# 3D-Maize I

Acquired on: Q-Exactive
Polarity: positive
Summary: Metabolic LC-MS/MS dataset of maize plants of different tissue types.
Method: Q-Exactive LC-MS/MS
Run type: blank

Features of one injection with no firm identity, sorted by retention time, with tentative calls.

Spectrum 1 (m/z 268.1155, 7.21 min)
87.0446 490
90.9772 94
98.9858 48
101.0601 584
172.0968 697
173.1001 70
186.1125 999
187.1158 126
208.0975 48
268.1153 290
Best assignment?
Ion C11H19NNaO5+, likely [M+Na]+ of C11H19NO5; structure open. Likely class: Carboxylic acids and derivatives. This ion alone may not settle the call. Confidence 0.83.
Assigned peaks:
  268.1153 precursor
  208.0975 C11H14NO3+ (loss of H5NaO2)
  186.1125 C9H16NO3+ (loss of C2H3NaO2)
  172.0968 C8H14NO3+ (loss of C3H5NaO2)
  101.0601 C5H9O2+
  87.0446 C4H7O2+

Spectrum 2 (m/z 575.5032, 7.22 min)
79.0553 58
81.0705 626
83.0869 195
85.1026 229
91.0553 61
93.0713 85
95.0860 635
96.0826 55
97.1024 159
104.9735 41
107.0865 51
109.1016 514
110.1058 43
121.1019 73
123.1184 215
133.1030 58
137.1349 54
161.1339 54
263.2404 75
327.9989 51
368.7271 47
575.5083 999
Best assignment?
Best ion formula, uncertain: C37H67O4+. This spectrum alone may not be enough to confirm it. Confidence 0.79.
Assigned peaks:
  575.5083 precursor
  161.1339 C12H17+
  121.1019 C9H13+
  109.1016 C8H13+
  107.0865 C8H11+
  97.1024 C7H13+
  95.0860 C7H11+
  91.0553 C7H7+
  81.0705 C6H9+
  79.0553 C6H7+

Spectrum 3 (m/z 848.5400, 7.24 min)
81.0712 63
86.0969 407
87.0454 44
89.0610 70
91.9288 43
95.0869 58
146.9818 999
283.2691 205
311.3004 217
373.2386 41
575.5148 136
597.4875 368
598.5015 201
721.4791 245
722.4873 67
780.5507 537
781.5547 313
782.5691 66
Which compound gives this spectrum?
Best ion formula, uncertain: C45H80NNaO10P+. This ion alone may not settle the call. Confidence 0.69.
Assigned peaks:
  721.4791 C39H71NaO8P+
  373.2386 C23H33O4+
  146.9818 C2H5NaO4P+
  95.0869 C7H11+
  86.0969 C5H12N+
  81.0712 C6H9+

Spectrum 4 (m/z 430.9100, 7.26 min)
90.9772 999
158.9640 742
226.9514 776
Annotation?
Reads as inorganic or metal-containing ion. Confidence 0.80.

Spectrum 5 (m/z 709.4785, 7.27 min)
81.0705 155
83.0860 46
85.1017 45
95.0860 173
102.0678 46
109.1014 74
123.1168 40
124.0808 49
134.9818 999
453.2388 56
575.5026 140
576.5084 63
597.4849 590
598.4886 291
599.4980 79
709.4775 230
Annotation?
Tentatively CCCCCC=CCC=CCCCCCCCCCC(=O)OC(COC(=O)CCCCCCCCCCCCC)COP(=O)(O)OC or a related isomer (C38H71O8P, [M+Na]+). Likely class: Glycerophospholipids. Confidence 0.52.
Chance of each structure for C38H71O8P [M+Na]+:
  CCCCCC=CCC=CCCCCCCCC(=O)OC(COC(=O)CCCCCCCCCCCCCCC)COP(=O)(O)OC, p=21%
  CCCC=CCC=CCCCCCCCC(=O)OC(COC(=O)CCCCCCCCCCCCCCCCC)COP(=O)(O)OC, p=4%
  CCCCCC=CCC=CCCCCCCCCCC(=O)OC(COC(=O)CCCCCCCCCCCCC)COP(=O)(O)OC, p=3%
  CCCCCCC=CCC=CCCCCCCCC(=O)OC(COC(=O)CCCCCCCCCCCCCC)COP(=O)(O)OC, p=3%
  not listed, p=69%
Assigned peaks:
  709.4775 precursor
  575.5026 C35H68NaO4+
  453.2388 C22H39NaO6P+
  134.9818 CH5NaO4P+
  123.1168 C9H15+
  109.1014 C8H13+
  95.0860 C7H11+
  85.1017 C6H13+
  83.0860 C6H11+
  81.0705 C6H9+

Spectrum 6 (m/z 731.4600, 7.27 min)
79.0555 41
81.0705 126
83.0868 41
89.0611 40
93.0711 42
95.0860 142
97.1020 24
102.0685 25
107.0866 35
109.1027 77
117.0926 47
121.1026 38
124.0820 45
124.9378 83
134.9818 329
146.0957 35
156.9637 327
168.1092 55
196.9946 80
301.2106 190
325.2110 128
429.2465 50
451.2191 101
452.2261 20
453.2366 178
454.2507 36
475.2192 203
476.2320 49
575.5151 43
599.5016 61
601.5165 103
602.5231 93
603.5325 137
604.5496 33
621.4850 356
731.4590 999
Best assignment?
By mass alone: 107.0866 C8H11+, 97.1020 C7H13+, 95.0860 C7H11+, 81.0705 C6H9+. No confident formula. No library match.

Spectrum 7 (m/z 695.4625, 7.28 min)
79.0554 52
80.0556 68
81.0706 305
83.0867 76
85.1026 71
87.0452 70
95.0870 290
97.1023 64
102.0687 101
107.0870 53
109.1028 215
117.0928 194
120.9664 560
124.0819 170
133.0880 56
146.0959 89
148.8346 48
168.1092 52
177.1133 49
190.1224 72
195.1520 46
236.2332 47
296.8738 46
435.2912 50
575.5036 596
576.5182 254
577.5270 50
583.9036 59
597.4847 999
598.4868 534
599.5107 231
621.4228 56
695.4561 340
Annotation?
Best ion formula, uncertain: C37H69NaO8P+. This scan alone may not settle the call.

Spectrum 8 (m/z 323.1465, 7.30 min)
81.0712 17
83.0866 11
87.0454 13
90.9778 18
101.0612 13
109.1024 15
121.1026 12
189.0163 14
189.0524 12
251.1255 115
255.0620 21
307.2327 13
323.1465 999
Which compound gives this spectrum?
Best ion formula, uncertain: C15H24NaO6+. This scan alone may not settle the call. Confidence 0.78.
Chance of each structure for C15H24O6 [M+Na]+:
  2-[2-(2-prop-2-enoyloxypropoxy)propoxy]propyl prop-2-enoate, C=CC(=O)OCC(C)OCC(C)OCC(C)OC(=O)C=C, p=17%
  C=CC(=O)OC(C)COCC(C)OCC(C)OC(=O)C=C, p=4%
  not listed, p=79%
Assigned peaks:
  323.1465 precursor
  251.1255 C12H20NaO4+ (loss of C3H4O2)
  189.0524 C9H10NaO3+
  121.1026 C9H13+
  109.1024 C8H13+
  83.0866 C6H11+
  81.0712 C6H9+

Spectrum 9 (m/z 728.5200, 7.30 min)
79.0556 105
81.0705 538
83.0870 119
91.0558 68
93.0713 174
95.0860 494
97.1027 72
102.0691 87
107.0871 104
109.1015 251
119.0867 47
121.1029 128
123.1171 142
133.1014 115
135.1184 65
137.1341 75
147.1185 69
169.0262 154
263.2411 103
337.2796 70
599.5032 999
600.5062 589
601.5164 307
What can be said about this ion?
Likely CCCCCC=CCC=CCCCCCCCC(=O)OCC(COP(=O)(O)OC)OC(=O)CCCCCCCC=CCC=CCCCCC or a close isomer (C40H71O8P, [M+NH4]+). Confidence 0.72.
Chance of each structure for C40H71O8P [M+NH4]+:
  CCCCCC=CCC=CCCCCCCCC(=O)OCC(COP(=O)(O)OC)OC(=O)CCCCCCCC=CCC=CCCCCC, p=72%
  CCC=CCC=CCC=CCCCCCCCCCC(=O)OC(COC(=O)CCCCCCCC=CCCCCCC)COP(=O)(O)OC, p=3%
  not listed, p=25%
Assigned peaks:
  599.5032 C39H67O4+
  169.0262 C4H10O5P+
  133.1014 C10H13+
  123.1171 C9H15+
  119.0867 C9H11+
  109.1015 C8H13+
  95.0860 C7H11+
  81.0705 C6H9+

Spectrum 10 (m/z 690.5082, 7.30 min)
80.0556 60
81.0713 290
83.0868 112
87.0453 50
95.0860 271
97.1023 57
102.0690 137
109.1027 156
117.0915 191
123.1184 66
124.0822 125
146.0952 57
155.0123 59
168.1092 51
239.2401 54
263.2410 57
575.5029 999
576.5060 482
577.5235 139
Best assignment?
Best ion formula, uncertain: C37H73NO8P+. This scan alone may not settle the call.

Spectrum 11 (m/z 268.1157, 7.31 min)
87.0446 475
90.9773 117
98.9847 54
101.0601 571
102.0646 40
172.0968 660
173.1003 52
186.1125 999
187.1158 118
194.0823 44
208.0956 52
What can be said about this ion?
Ion C11H19NNaO5+, likely [M+Na]+ of C11H19NO5; structure open. Likely class: Carboxylic acids and derivatives. This ion alone may not settle the call. Confidence 0.83.
Assigned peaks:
  208.0956 C9H15NNaO3+ (loss of C2H4O2)
  194.0823 C10H12NO3+ (loss of CH7NaO2)
  186.1125 C9H16NO3+ (loss of C2H3NaO2)
  172.0968 C8H14NO3+ (loss of C3H5NaO2)
  101.0601 C5H9O2+
  87.0446 C4H7O2+

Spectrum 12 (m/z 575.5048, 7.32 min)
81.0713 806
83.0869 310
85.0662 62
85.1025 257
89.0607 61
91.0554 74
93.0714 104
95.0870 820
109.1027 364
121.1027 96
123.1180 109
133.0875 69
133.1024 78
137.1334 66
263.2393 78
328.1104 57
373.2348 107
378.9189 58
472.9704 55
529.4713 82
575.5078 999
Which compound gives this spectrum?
Best ion formula, uncertain: C37H67O4+. This spectrum alone may not be enough to confirm it.

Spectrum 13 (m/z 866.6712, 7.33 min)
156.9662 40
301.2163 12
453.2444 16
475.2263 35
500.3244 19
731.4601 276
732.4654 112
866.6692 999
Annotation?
Best ion formula, uncertain: C48H93NNaO10+. This scan alone may not settle the call.

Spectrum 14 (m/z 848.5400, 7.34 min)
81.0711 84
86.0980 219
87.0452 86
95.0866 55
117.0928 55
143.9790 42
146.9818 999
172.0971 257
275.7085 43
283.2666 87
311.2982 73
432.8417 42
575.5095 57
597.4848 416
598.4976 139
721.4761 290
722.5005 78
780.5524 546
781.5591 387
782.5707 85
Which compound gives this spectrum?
Best ion formula, uncertain: C45H80NNaO10P+. This ion alone may not settle the call. Confidence 0.61.
Assigned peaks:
  172.0971 C8H14NO3+
  146.9818 C2H5NaO4P+
  95.0866 C7H11+
  87.0452 C4H7O2+
  81.0711 C6H9+

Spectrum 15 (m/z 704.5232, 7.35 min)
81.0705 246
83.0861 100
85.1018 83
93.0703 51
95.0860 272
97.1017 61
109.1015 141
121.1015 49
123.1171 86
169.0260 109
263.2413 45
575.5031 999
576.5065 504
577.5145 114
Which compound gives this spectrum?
Ion C38H75NO8P+, likely [M+NH4]+ of C38H71O8P; structure open. Likely class: Glycerophospholipids. Confidence 0.97.
Chance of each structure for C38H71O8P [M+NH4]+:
  CCCCCC=CCC=CCCCCCCCC(=O)OC(COC(=O)CCCCCCCCCCCCCCC)COP(=O)(O)OC, p=30%
  CCCCCC=CCC=CCCCCCCCC(=O)OCC(COP(=O)(O)OC)OC(=O)CCCCCCCCCCCCCCC (in silico), p=4%
  not listed, p=66%
Assigned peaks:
  575.5031 C37H67O4+
  169.0260 C4H10O5P+
  123.1171 C9H15+
  121.1015 C9H13+
  109.1015 C8H13+
  97.1017 C7H13+
  95.0860 C7H11+
  93.0703 C7H9+
  85.1018 C6H13+
  83.0861 C6H11+
  81.0705 C6H9+

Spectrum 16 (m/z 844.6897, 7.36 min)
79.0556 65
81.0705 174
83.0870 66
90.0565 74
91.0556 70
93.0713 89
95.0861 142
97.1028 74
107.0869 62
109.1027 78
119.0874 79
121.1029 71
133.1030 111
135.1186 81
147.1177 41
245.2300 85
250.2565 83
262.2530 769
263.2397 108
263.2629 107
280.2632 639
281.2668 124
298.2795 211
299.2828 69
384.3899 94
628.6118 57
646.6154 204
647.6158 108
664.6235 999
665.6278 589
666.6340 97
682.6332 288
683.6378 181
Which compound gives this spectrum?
A weak lead: HexCer 42:1;O4, C48H93NO10, [M+H]+. Confidence 0.61.
Assigned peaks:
  683.6378 C46H83O3+
  665.6278 C46H81O2+
  664.6235 C42H82NO4+
  647.6158 C46H79O+
  646.6154 C42H80NO3+
  262.2530 C18H32N+
  147.1177 C11H15+
  107.0869 C8H11+
  95.0861 C7H11+
  81.0705 C6H9+
